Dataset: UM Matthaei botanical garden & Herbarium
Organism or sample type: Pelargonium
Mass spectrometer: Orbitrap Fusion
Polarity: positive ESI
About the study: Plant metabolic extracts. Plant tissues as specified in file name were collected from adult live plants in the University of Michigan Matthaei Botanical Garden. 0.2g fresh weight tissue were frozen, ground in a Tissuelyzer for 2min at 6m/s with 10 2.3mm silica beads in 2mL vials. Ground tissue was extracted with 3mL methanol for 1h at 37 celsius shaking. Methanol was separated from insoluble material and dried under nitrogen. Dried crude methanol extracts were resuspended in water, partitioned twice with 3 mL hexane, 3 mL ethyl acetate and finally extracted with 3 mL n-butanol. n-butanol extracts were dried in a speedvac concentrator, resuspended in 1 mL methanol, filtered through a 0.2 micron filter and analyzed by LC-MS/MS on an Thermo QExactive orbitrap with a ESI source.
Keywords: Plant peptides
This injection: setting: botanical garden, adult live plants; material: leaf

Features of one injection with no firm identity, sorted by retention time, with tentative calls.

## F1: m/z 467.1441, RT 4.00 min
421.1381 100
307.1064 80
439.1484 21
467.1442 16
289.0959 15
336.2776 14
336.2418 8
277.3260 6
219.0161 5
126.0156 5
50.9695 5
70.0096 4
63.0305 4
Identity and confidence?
Reads as metal adduct ion.

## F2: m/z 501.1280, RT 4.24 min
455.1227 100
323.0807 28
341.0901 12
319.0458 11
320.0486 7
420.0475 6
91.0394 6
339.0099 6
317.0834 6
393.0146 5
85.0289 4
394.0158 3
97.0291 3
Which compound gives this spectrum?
Tentative formulas, best first: C19H25N4O10S+ (90% of fragment height). Precursor loses CH2O2 to 455.1227. Fragments with one fitting formula: 91.0394 C3H7O3+.

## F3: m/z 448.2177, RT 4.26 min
85.0289 100 C4H5O2+
129.0547 78 C6H9O3+
71.0498 47 C4H7O+
147.0652 36 C6H11O4+
145.0495 12 C6H9O4+
164.0917 10 C6H14NO4+
127.0391 8 C6H7O3+
111.0444 7 C6H7O2+
83.0497 5 C5H7O+
75.0447 5 C3H7O2+
163.0600 4 C6H11O5+
57.0343 4 C3H5O+
255.0864 3
97.0289 3
273.0962 3
309.1185 2
103.0395 2
105.0703 2
146.0811 2
87.0446 1
285.1331 1
73.0290 1
165.0758 1
What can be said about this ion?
[M+NH4]+ of C20H30O10; a weak lead is CC1OC(OC2C(O)C(CO)OC(OCCc3ccccc3)C2O)C(O)C(O)C1O or something close to it. Likely class: Organooxygen compounds.
Chance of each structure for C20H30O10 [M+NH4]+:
0.30 2-Phenylethyl D-rutinoside, CC1OC(OCC2OC(OCCc3ccccc3)C(O)C(O)C2O)C(O)C(O)C1O
0.05 CC1OC(OC2C(O)C(CO)OC(OCCc3ccccc3)C2O)C(O)C(O)C1O
0.04 CC1OC(OC2C(OCCc3ccccc3)OC(CO)C(O)C2O)C(O)C(O)C1O
0.61 other
